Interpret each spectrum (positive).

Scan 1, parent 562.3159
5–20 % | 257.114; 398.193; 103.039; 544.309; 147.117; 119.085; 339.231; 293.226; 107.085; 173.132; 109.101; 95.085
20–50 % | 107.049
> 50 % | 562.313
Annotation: Small ions: 173.132 C13H17+, 147.117 C11H15+, 119.085 C9H11+, 109.101 C8H13+, 107.085 C8H11+, 107.049 C7H7O+, 103.039 C4H7O3+, 95.085 C7H11+. No confident formula. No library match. RT = 5.4 min

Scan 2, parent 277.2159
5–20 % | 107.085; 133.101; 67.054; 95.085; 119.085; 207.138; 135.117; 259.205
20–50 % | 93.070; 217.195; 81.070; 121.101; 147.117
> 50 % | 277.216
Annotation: Mass differences fit H2O to 259.205, C2H4O2 to 217.195. Small ions: 147.117 C11H15+, 135.117 C10H15+, 133.101 C10H13+, 119.085 C9H11+, 107.085 C8H11+, 95.085 C7H11+, 93.070 C7H9+, 81.070 C6H9+, 67.054 C5H7+. No confident formula. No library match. RT = 5.4 min

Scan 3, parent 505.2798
20–50 % | 95.085 [C7H11+]; 107.085 [C8H11+]; 81.070 [C6H9+]; 119.085 [C9H11+]; 83.085 [C6H11+]; 435.201 [C23H31O8+ loss of C5H10]; 427.285 [C27H39O4+ loss of CH2O4]; 295.205 [C21H27O+]; 409.275 [C27H37O3+ loss of CH4O5]; 159.117 [C12H15+]; 145.101 [C11H13+]
> 50 % | 107.049 [C7H7O+]; 69.070 [C5H9+]; 123.117 [C9H15+]
Annotation: Ion formula probably C28H41O8+. A better scan would help confirm this. Estimated probability 0.71. RT = 5.4 min

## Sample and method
Sample origin: Alternaria
Acquired on: Q Exactive
This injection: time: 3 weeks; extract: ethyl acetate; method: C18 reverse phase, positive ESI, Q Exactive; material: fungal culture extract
Project: Chemical and Genetic Fungal Diversity
